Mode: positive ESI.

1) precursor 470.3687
53.8972 2
57.0699 10 C4H9+
69.0697 3
71.0856 22 C5H11+
73.0643 3
85.1009 12 C6H13+
87.0437 4
89.0596 100 C4H9O2+
89.9536 2
90.0628 2
95.0488 2
95.0852 3
115.9758 2
133.0859 50 C6H13O3+
177.1121 5 C8H17O4+
215.2006 4
239.1483 3
283.7764 3
384.1355 3
419.1872 4
Result: [M+NH4]+ of C23H48O8; a weak lead is CCCCCCCCCOCCOCCOCCOCCOCCOCCOCCO or something close to it. Elutes at 10.5 min.
Possible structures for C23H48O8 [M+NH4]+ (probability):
  CCCCCCCCCOCCOCCOCCOCCOCCOCCOCCO (41%)
  CCC(C)CCCCCOCCOCCOCCOCCOCCOCCOCCO (in silico) (3%)
  CC(C)CCCCCCOCCOCCOCCOCCOCCOCCOCCO (in silico) (3%)
  something else (53%)

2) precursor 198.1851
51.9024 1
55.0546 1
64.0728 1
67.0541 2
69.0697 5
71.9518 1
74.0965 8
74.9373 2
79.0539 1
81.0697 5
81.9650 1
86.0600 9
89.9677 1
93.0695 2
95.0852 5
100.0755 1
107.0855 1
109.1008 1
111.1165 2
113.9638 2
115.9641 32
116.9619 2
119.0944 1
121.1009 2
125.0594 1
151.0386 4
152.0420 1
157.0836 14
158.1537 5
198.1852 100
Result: C12H24NO+; most likely C12H23NO as [M+H]+. No structure assigned. Elutes at 10.5 min.

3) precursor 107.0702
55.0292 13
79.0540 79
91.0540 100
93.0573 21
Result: The ion is C4H11O3+. This scan alone may not settle the call. Much of the strong signal is not assigned to this ion. Elutes at 10.5 min.

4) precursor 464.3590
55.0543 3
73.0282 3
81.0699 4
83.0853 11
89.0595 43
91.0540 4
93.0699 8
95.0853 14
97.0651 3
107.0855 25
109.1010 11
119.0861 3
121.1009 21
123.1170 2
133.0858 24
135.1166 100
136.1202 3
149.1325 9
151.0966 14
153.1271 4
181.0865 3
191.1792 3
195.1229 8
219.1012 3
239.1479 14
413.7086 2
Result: Candidate ion formulas, none certain: C24H50NO7+ (100% of fragment height). Top candidate: [M+NH4]+ of C24H46O7. Under C24H50NO7+: fragments: 239.1479 C10H23O6+, 195.1229 C8H19O5+, 153.1271 C10H17O+, 151.0966 C6H15O4+, 149.1325 C11H17+, 135.1166 C10H15+, 121.1009 C9H13+, 109.1010 C8H13+, 107.0855 C8H11+, 95.0853 C7H11+, 93.0699 C7H9+, 91.0540 C7H7+, 83.0853 C6H11+, 81.0699 C6H9+. Elutes at 10.4 min.

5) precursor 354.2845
57.0700 3
59.0494 27 C3H7O+
81.0698 4 C6H9+
87.0441 13 C4H7O2+
95.0855 4
103.0753 100 C5H11O2+
109.1014 3
133.1010 4
145.1012 3
173.1318 3
249.1153 5
254.1985 4
263.1067 14
264.1135 6
265.1116 6
272.2085 9
273.2213 5
280.1088 9
280.1343 4
295.1325 17
301.2155 6
307.1197 9
Result: Ion formula probably C17H40NO6+. Elutes at 10.5 min.
Possible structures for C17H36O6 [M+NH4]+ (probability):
  1,7-bis[2-(2-methoxyethoxy)ethoxy]heptane, COCCOCCOCCCCCCCOCCOCCOC (13%)
  CCCCCCOCCOCCOCCOCCOCCOC (4%)
  COCCOCCOCCOCCOCCOCCCC(C)C (3%)
  something else (80%)

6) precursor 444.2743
79.9439 6
81.0700 7 C6H9+
93.0698 6 C7H9+
95.0853 39 C7H11+
105.0335 8 C7H5O+
107.0853 9 C8H11+
109.1009 21 C8H13+
121.1007 40 C9H13+
123.1168 26 C9H15+
124.0392 65 C6H6NO2+
126.0549 42 C6H8NO2+
131.0853 7 C10H11+
133.1013 10 C10H13+
142.0497 47 C6H8NO3+
144.0653 11 C6H10NO3+
147.1162 6 C11H15+
149.1328 6 C11H17+
173.1324 23 C13H17+
216.1006 6 C13H14NO2+
251.1791 6 C19H23+ loss of C7H15NO5
255.2101 9 C19H27+ loss of C7H11NO5
264.1589 6 C15H22NO3+ loss of C11H16O2
278.1764 7 C16H24NO3+ loss of C10H14O2
290.1754 24 C17H24NO3+ loss of C9H14O2
297.1035 6
302.1763 7 C18H24NO3+ loss of C8H14O2
303.2315 8 C20H31O2+ loss of C6H7NO3
316.1908 30 C19H26NO3+ loss of C7H12O2
328.1920 8 C20H26NO3+ loss of C6H12O2
328.2335 6
380.2602 11 C25H34NO2+ loss of CH2O2 + H2O
381.2617 6
398.2682 100 C25H36NO3+ loss of CH2O2
403.7932 6
426.2657 12 C26H36NO4+ loss of H2O
444.2762 27 precursor
Result: [M+H]+ of C26H37NO5; best candidate, uncertain: CC(C)C1=CC23CCC4C(C)(C(=O)O)CCCC4(C)C2CC1C1C(=O)N(CCO)C(=O)C13. Elutes at 10.5 min.
Possible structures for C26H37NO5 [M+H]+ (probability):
  CC(C)C1=CC23CCC4C(C)(C(=O)O)CCCC4(C)C2CC1C1C(=O)N(CCO)C(=O)C13 (51%)
  something else (49%)

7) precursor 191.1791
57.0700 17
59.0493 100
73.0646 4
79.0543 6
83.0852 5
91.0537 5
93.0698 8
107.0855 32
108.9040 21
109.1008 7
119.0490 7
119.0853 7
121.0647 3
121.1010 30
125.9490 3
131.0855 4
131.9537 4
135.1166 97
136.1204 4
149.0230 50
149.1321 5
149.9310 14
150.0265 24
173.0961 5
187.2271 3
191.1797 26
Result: Ion formula probably C14H23+. This scan alone may not settle the call. Elutes at 10.4 min.

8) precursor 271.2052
57.0699 9 C4H9+
67.0542 8 C5H7+
81.0698 30 C6H9+ loss of C13H18O
93.0697 10 C7H9+ loss of C12H18O
95.0854 38 C7H11+ loss of C12H16O
105.0700 11 C8H9+ loss of C11H18O
107.0854 7 C8H11+ loss of C11H16O
109.1011 31 C8H13+ loss of C11H14O
119.0855 14 C9H11+ loss of C10H16O
121.1017 12 C9H13+ loss of C10H14O
131.0856 7 C10H11+ loss of C9H16O
133.1013 13 C10H13+ loss of C9H14O
137.0597 100
143.0850 11 C11H11+ loss of C8H16O
145.1011 15 C11H13+ loss of C8H14O
147.1174 15 C11H15+ loss of C8H12O
149.0964 15 C10H13O+ loss of C9H14
151.1118 8 C10H15O+ loss of C9H12
155.0856 36 C12H11+ loss of C7H16O
159.1172 34 C12H15+ loss of C7H12O
161.1325 10 C12H17+ loss of C7H10O
171.1173 14 C13H15+ loss of C6H12O
173.1325 29 C13H17+ loss of C6H10O
189.1272 14 C13H17O+ loss of C6H10
189.1635 9 C14H21+ loss of C5H6O
197.1326 33 C15H17+ loss of C4H10O
199.1488 8 C15H19+ loss of C4H8O
201.1638 17 C15H21+ loss of C4H6O
211.1123 8
211.1483 35 C16H19+ loss of C3H8O
213.1636 13 C16H21+ loss of C3H6O
225.1643 14 C17H21+ loss of C2H6O
229.1213 8
230.2116 41
253.1952 29 C19H25+ loss of H2O
271.2046 42 precursor
Result: The ion is C19H27O+. Elutes at 10.4 min.
Possible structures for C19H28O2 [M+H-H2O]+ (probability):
  Dehydroepiandrosterone, CC12CCC3C(CC=C4CC(O)CCC43C)C1CCC2=O (41%)
  CC1(C(=O)O)CCCC2(C)C3CCC4C=CC3(CCC12)C4 (9%)
  Xylarilongipin A, CC12CCC3(CC1)C(=CC1OCC4(O)CCCC3(C)C14)C2 (3%)
  something else (47%)

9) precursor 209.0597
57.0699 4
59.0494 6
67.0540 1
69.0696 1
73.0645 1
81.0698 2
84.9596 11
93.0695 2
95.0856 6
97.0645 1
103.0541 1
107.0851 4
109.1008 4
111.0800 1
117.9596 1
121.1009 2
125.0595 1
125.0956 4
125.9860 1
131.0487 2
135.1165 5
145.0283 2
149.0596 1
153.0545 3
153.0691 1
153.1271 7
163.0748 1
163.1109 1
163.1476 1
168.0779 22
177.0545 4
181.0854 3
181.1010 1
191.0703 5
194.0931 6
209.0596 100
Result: Small ions: 59.0494 C3H7O+, 57.0699 C4H9+. Elutes at 10.4 min.

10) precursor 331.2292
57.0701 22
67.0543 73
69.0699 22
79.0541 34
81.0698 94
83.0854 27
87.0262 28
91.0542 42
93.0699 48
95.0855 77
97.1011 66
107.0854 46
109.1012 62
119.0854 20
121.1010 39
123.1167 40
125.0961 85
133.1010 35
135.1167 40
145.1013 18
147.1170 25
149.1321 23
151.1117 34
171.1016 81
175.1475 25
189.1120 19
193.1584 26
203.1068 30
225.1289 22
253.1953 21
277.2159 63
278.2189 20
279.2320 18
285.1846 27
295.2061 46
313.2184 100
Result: Precursor loses H2O to 313.2184. Small ions: 171.1016 C9H15O3+, 123.1167 C9H15+, 121.1010 C9H13+, 119.0854 C9H11+, 109.1012 C8H13+, 107.0854 C8H11+, 97.1011 C7H13+, 95.0855 C7H11+, 93.0699 C7H9+, 91.0542 C7H7+, 83.0854 C6H11+, 81.0698 C6H9+, 79.0541 C6H7+, 69.0699 C5H9+, 67.0543 C5H7+, 57.0701 C4H9+. Often a marker: 91.0542 (benzyl or tropylium); isomers are possible. Candidate ion formulas, none certain: C18H35O3S+ (92% of fragment height). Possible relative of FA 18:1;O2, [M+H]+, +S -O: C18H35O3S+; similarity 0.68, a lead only. Elutes at 10.5 min.

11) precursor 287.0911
57.0336 6 C3H5O+
69.0699 4 C5H9+
75.0259 5
75.0439 5 C3H7O2+
81.0698 11 C6H9+
85.0647 13 C5H9O+
91.0544 4 C7H7+ loss of C9H8O5
95.0855 12
106.0864 4
107.0854 6 C8H11+ loss of C8H4O5
109.1012 11
111.1168 4
121.1013 6
131.0854 4 C10H11+ loss of C6H4O5
133.1015 4
135.0439 12 C8H7O2+ loss of C8H8O3
135.0803 18 C9H11O+ loss of C7H4O4
137.0596 17 C8H9O2+ loss of C8H6O3
147.0439 81 C9H7O2+ loss of C7H8O3
149.1327 4
153.0186 4 C7H5O4+ loss of C9H10O
159.1163 4
163.0753 13 C10H11O2+ loss of C6H4O3
167.0335 93 C8H7O4+ loss of C8H8O
171.1170 4 C13H15+ loss of C3O5
173.1331 6
197.1329 4
201.0540 51 C12H9O3+ loss of C4H6O2
202.0579 10
211.1479 4
213.1269 10
227.1434 4
231.1377 6
241.1950 4
269.1897 11
287.0914 100 precursor
Result: Likely Sakuranetin, COc1cc(O)c2c(c1)OC(c1ccc(O)cc1)CC2=O or a close isomer (C16H14O5, [M+H]+). Elutes at 10.5 min.
Possible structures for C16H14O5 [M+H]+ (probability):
  Sakuranetin, COc1cc(O)c2c(c1)OC(c1ccc(O)cc1)CC2=O (44%)
  COc1cc(O)cc2c1C(=O)CC(c1ccc(O)cc1)O2 (14%)
  Helichrysetin, COc1cc(O)cc(O)c1C(=O)C=Cc1ccc(O)cc1 (10%)
  something else (32%)

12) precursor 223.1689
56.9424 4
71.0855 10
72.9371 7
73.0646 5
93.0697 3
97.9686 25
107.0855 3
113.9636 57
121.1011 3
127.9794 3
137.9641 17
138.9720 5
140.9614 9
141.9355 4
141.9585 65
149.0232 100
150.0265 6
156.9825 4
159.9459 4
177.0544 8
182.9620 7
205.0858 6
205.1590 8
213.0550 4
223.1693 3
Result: The ion is C14H23O2+. This scan alone may not settle the call. Much of the strong signal is not assigned to this ion. Elutes at 10.5 min.

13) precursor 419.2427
81.0698 4 C6H9+
89.0597 11
95.0854 13 C7H11+
105.0699 4 C8H9+
107.0853 11 C8H11+
109.1012 12 C8H13+
119.0855 9 C9H11+
121.1008 17 C9H13+
123.1164 3
133.0859 4
133.1012 9 C10H13+
135.0803 4
135.1168 23 C10H15+
147.1167 17 C11H15+
149.1323 5 C11H17+
159.1170 4
161.1327 4
173.1325 10 C13H17+
175.1487 4
193.1225 18 C12H17O2+
195.1225 5 C8H19O5+
203.1065 4
205.1226 8 C13H17O2+
219.1378 10 C14H19O2+
255.2116 5 C19H27+ loss of C5H8O6
273.1476 8 C17H21O3+ loss of C7H14O3
281.2257 32 C21H29+ loss of C3H6O6
291.2117 4
309.2207 39 C22H29O+ loss of C2H6O5
327.2310 100 C22H31O2+ loss of C2H4O4
328.2362 10
337.2150 24 C23H29O2+ loss of CH6O4
355.2260 92 C23H31O3+ loss of CH2O2 + H2O
355.2682 4
356.2303 13
373.2364 13 C23H33O4+ loss of CH2O2
Result: [M+H]+ of C24H34O6; best candidate, uncertain: CC(C)C1=CC23CCC4C(C)(C(=O)O)CCCC4(C)C2CC1C(C(=O)O)C3C(=O)O. Elutes at 10.5 min.
Possible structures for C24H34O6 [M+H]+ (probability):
  CC(C)C1=CC23CCC4C(C)(C(=O)O)CCCC4(C)C2CC1C(C(=O)O)C3C(=O)O (55%)
  CC(C)C12C=C3C(CC4C(C)(C(=O)O)CCCC4(C)C3CC1)C(C(=O)O)C2C(=O)O (7%)
  CC(C)C1=CC23CCC4C(C)(C(=O)O)CCCC4(C)C2CC1C(OC=O)C3OC=O (5%)
  CC(C)C1=CC23CCC4C(C)(C(=O)O)CCCC4(C)C2CC1C(OC=O)C3C(=O)O (5%)
  something else (28%)

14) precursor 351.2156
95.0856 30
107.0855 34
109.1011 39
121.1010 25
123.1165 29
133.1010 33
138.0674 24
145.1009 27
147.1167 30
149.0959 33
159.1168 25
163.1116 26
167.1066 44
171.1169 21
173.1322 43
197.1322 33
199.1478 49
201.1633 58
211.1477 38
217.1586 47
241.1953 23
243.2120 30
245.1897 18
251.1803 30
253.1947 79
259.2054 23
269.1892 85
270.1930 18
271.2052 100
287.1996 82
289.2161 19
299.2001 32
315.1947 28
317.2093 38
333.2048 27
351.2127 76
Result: Precursor loses H2O to 333.2048, 2 H2O to 315.1947, CH2O2 + H2O to 287.1996. Candidate ion formulas, none certain: C20H31O5+ (87% of fragment height). Under C20H31O5+: assigned ions: 333.2048 C20H29O4+, 315.1947 C20H27O3+, 289.2161 C19H29O2+, 287.1996 C19H27O2+, 271.2052 C19H27O+, 269.1892 C19H25O+, 259.2054 C18H27O+, 253.1947 C19H25+, 251.1803 C19H23+, 245.1897 C17H25O+, 241.1953 C18H25+, 217.1586 C15H21O+, 201.1633 C15H21+, 199.1478 C15H19+, 173.1322 C13H17+, 171.1169 C13H15+, 167.1066 C10H15O2+, 163.1116 C11H15O+, 159.1168 C12H15+, 149.0959 C10H13O+, 147.1167 C11H15+, 145.1009 C11H13+, 133.1010 C10H13+, 123.1165 C9H15+, 121.1010 C9H13+, 109.1011 C8H13+, 107.0855 C8H11+, 95.0856 C7H11+. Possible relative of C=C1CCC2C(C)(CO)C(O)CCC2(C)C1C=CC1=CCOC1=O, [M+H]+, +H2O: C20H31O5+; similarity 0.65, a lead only. Elutes at 10.4 min.

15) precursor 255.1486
81.0697 2
83.0488 2
93.0694 2
95.0852 4 C7H11+ loss of C9H8N2O
107.0852 2
109.1009 3 C8H13+ loss of C8H6N2O
113.9635 2
121.1012 12 C9H13+ loss of C7H6N2O
134.0598 72 C8H8NO+ loss of C8H11N
135.0632 4
137.0960 2
148.0754 52 C9H10NO+ loss of C7H9N
149.0789 3
163.0753 2
214.2164 5
240.1253 24 C15H16N2O+•
241.1279 2
255.1488 100 precursor
Result: [M+H]+ of C16H18N2O; best candidate, uncertain: N,N-dimethyl-4-[4-(methylamino)benzoyl]aniline, CNc1ccc(C(=O)c2ccc(N(C)C)cc2)cc1. Class: Benzene and substituted derivatives. Elutes at 10.4 min.
Possible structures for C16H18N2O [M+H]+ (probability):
  N,N-dimethyl-4-[4-(methylamino)benzoyl]aniline, CNc1ccc(C(=O)c2ccc(N(C)C)cc2)cc1 (63%)
  something else (37%)

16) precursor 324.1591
67.0541 3
81.0698 3
89.0597 22
91.0541 3
95.0853 3
109.1010 5 C8H13+
115.0751 9 C6H11O2+
121.1007 4
131.0854 3
133.0856 4
133.1011 3
135.1168 3
143.0862 3
145.1011 5 C11H13+ loss of C9H9NO3
147.1173 3
149.0960 5 C10H13O+ loss of C10H9NO2
151.0746 3
157.1013 3
161.1323 3
173.1324 32 C13H17+ loss of C7H5NO3
174.1360 9
185.1325 3
221.0957 3
233.0957 100 C17H13O+ loss of C3H9NO2
234.1012 15
241.1951 12
250.0979 13 C17H14O2+•
250.1229 29 C17H16NO+ loss of C3H6O2
251.1253 4
259.2054 27
260.2094 8
265.1218 29 C18H17O2+ loss of C2H5NO
277.2192 3
287.1969 3
289.1812 3
295.1326 3
Result: Ion formula probably C20H22NO3+. Elutes at 10.4 min.

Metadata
The study covers: Aspergillaceae sp., Meruliaceae sp.
Instrument: Q Exactive Plus
Preparation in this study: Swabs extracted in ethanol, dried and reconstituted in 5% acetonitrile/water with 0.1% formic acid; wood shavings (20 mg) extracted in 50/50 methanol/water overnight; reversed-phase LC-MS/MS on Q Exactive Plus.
Extract: 50/50 methanol/water
Material: unwetted wood shavings
Data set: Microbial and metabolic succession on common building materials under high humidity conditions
Tags: metabolomics, built environment, wood
Repository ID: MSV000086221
